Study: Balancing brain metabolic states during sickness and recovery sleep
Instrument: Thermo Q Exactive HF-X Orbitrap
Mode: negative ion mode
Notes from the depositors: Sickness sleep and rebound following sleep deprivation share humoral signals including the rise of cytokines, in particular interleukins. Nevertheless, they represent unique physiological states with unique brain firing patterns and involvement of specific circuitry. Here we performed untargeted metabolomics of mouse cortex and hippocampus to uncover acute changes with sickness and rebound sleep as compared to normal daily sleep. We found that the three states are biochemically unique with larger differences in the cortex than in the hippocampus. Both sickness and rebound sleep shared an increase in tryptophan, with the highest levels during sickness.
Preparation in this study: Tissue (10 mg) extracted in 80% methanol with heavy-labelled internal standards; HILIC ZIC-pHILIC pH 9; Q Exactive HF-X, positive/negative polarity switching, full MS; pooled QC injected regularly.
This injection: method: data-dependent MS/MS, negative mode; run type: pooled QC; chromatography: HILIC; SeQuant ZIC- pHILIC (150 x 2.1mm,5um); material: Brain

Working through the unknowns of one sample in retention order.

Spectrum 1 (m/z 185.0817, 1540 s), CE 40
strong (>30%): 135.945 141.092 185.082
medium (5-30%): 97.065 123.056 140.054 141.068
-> Tentative composition C9H13O4-. Estimated probability 0.79. The spectrum may be mixed.
Fragment ions: 185.082: precursor; 141.092: C8H13O2-; 97.065: C6H9O-

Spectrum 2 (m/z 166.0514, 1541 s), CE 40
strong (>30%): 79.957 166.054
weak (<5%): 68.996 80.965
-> C5H12NO3S-; most likely C5H13NO3S as [M-H]-. No structure assigned. Estimated probability 0.82.
Fragment ions: 166.054: precursor; 80.965: HO3S-
Structure candidates for C5H13NO3S [M-H]-, most likely first: 5-aminopentane-1-sulfonic acid, NCCCCCS(=O)(=O)O (5%); 2-(propylamino)ethanesulfonic acid, CCCNCCS(=O)(=O)O (5%); 2-methyl-1-(methylamino)propane-1-sulfonic acid, CNC(C(C)C)S(=O)(=O)O (4%); 3-amino-2-methylbutane-2-sulfonic acid, CC(N)C(C)(C)S(=O)(=O)O (4%); something else (82%)

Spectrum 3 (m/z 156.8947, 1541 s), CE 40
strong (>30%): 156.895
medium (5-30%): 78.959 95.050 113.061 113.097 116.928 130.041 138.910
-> Likely inorganic or metal-containing ion. Estimated probability 0.80. The spectrum may be mixed.

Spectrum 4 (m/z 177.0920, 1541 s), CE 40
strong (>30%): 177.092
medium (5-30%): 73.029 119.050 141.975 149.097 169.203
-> C11H13O2-; most likely C11H14O2 as [M-H]-. No structure assigned. Estimated probability 0.84.
Fragment ions: 177.092: precursor; 149.097: C10H13O-; 119.050: C8H7O-; 73.029: C3H5O2-
Structure candidates for C11H14O2 [M-H]-, most likely first: 2-butan-2-yl-6-hydroxybenzaldehyde, CCC(C)c1cccc(O)c1C=O (9%); 2-butan-2-yl-3-hydroxybenzaldehyde, CCC(C)c1c(O)cccc1C=O (3%); something else (88%)

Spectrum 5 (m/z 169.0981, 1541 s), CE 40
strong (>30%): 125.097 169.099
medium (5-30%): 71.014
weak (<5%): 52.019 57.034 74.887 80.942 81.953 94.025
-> Ion formula C8H13N2O2-; adduct and structure open.

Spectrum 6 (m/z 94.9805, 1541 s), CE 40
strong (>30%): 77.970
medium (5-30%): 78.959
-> Likely inorganic or metal-containing ion. Estimated probability 0.80.

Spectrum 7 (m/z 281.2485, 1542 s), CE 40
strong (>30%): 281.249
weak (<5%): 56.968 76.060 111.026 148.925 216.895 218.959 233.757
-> Tentative composition C18H33O2-.

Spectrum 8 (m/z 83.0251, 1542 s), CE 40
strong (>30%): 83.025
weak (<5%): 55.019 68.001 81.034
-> C3H3N2O-; most likely C3H4N2O as [M-H]-. No structure assigned.
